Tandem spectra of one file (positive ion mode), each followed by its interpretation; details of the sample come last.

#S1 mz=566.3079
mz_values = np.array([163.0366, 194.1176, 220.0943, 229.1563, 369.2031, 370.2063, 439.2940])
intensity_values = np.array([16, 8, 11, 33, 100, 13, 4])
annotation = ["", "C11H16NO2+", "", "", "C16H34O7P+ (C10H15NO3 lost)", "", ""]
ID: Tentative composition C26H49NO10P+. This scan alone may not settle the call. Elutes at 5.1 min.

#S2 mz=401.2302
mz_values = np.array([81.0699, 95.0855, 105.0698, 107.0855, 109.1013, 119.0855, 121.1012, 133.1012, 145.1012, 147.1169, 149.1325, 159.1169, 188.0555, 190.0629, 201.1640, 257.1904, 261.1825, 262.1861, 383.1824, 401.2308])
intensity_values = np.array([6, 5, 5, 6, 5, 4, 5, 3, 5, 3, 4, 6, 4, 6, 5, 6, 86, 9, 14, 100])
annotation = ["C6H9+", "C7H11+", "C8H9+", "C8H11+", "C8H13+", "C9H11+", "C9H13+", "C10H13+", "C11H13+", "C11H15+", "C11H17+", "C12H15+", "", "", "C15H21+", "C18H25O+ (C4H9NaO4 lost)", "C15H26NaO2+ (C7H8O3 lost)", "", "", "precursor"]
ID: C22H34NaO5+; most likely C22H34O5 as [M+Na]+. No structure assigned. Elutes at 5.1 min.

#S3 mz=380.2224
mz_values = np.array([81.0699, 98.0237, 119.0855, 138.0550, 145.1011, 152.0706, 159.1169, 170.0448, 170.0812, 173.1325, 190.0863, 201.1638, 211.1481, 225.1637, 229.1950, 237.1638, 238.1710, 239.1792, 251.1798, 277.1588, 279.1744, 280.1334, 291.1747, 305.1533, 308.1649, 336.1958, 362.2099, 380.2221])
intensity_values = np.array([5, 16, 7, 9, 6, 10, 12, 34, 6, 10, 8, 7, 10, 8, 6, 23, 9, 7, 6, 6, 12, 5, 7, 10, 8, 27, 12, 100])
annotation = ["C6H9+", "C4H4NO2+", "C9H11+", "C7H8NO2+", "C11H13+", "C8H10NO2+", "C12H15+", "", "C8H12NO3+", "C13H17+", "C11H12NO2+ (C13H18O lost)", "C15H21+ (C9H9NO3 lost)", "C16H19+ (C8H11NO3 lost)", "C17H21+ (C7H9NO3 lost)", "C17H25+ (C7H5NO3 lost)", "C18H21+ (C6H9NO3 lost)", "C18H22+•", "C18H23+ (C6H7NO3 lost)", "C19H23+ (C5H7NO3 lost)", "C20H21O+ (C4H9NO2 lost)", "C20H23O+ (C4H7NO2 lost)", "C18H18NO2+ (C6H12O lost)", "C21H23O+ (C3H7NO2 lost)", "C21H21O2+ (C3H9NO lost)", "C20H22NO2+ (C4H8O lost)", "C22H26NO2+ (C2H4O lost)", "", "precursor"]
ID: Composition C24H30NO3+; not identified further. This scan alone may not settle the call. Elutes at 5.0 min.

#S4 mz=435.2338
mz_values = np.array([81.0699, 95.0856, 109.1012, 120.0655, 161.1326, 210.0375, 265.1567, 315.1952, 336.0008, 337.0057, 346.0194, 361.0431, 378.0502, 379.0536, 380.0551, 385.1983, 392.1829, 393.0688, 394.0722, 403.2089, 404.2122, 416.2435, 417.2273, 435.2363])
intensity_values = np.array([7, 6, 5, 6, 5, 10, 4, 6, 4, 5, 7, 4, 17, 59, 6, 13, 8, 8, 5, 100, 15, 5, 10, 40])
annotation = ["C6H9+", "C7H11+", "C8H13+", "", "C12H17+", "", "", "C20H27O3+ (C2H9NaO4 lost)", "", "", "", "", "", "", "", "", "", "", "", "C21H32NaO6+ (CH4O lost)", "", "", "", "precursor"]
ID: Tentative composition C22H36NaO7+. This scan alone may not settle the call. Elutes at 5.2 min.

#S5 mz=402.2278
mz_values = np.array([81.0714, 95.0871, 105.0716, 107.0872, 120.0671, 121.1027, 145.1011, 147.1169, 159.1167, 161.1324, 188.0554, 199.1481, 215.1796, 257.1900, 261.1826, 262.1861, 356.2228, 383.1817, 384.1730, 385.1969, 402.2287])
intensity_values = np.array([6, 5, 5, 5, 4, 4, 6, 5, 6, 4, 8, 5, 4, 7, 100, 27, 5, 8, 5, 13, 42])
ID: Composition C23H32NO5+; not identified further. This scan alone may not settle the call. Elutes at 5.1 min.

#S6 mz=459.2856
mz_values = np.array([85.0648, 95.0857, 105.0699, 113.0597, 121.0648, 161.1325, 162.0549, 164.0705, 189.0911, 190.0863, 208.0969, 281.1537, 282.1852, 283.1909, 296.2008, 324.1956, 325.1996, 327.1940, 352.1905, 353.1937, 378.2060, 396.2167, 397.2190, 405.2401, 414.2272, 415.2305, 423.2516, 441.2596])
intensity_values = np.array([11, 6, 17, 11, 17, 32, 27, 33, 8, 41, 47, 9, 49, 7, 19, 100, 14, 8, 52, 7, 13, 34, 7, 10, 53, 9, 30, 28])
annotation = ["C5H9O+", "C7H11+", "C8H9+", "C6H9O2+", "C8H9O+", "C12H17+", "C9H8NO2+", "C9H10NO2+", "C12H13O2+", "C11H12NO2+", "C11H14NO3+", "C19H21O2+ (C7H18N2O3 lost)", "C19H24NO+ (C7H15NO4 lost)", "", "C20H26NO+ (C6H13NO4 lost)", "C21H26NO2+ (C5H13NO3 lost)", "", "", "", "", "C24H28NO3+ (C2H11NO2 lost)", "C24H30NO4+ (C2H9NO lost)", "", "C22H33N2O5+ (C4H6 lost)", "C24H32NO5+ (C2H7N lost)", "", "", ""]
ID: Tentative composition C26H39N2O5+. Elutes at 5.2 min.

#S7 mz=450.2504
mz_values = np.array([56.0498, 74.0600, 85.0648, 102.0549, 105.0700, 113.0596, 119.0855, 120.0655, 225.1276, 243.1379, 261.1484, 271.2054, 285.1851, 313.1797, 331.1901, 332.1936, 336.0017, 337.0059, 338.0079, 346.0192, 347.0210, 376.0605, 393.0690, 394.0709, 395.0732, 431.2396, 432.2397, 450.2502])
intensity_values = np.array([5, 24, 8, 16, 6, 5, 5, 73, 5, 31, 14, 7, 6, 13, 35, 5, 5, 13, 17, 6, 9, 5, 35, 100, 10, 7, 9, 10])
annotation = ["C3H6N+", "C3H8NO+", "C5H9O+", "C4H8NO2+", "C8H9+", "C6H9O2+", "C9H11+", "C4H10NO3+", "C16H17O+", "C16H19O2+", "C16H21O3+ (C8H15NO4 lost)", "C19H27O+ (C5H9NO6 lost)", "C19H25O2+ (C5H11NO5 lost)", "C20H25O3+ (C4H11NO4 lost)", "C20H27O4+ (C4H9NO3 lost)", "", "", "", "", "", "", "", "", "", "", "", "C24H34NO6+ (H2O lost)", "precursor"]
ID: C24H36NO7+; most likely C24H35NO7 as [M+H]+. No structure assigned. Elutes at 5.2 min.

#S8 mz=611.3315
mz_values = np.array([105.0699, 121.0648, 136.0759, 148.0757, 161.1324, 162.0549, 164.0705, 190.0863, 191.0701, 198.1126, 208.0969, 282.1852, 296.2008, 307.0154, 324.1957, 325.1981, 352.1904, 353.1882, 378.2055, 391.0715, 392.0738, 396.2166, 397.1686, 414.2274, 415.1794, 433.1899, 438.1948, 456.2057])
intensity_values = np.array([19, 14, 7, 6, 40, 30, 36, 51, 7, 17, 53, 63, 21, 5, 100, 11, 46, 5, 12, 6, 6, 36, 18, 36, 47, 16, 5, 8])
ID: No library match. No formula scored well. By mass alone: 161.1324 C12H17+, 136.0759 C8H10NO+, 121.0648 C8H9O+, 105.0699 C8H9+. Elutes at 5.2 min.

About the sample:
Species: Alternaria
Mass spectrometer: Q Exactive
Study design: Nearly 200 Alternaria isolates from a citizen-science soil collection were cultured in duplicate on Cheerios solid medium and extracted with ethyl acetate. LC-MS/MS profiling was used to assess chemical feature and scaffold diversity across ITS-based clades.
Material: fungal culture extract
Extract: ethyl acetate
Method: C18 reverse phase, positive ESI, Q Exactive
Time: 3 weeks
Title: Chemical and Genetic Fungal Diversity
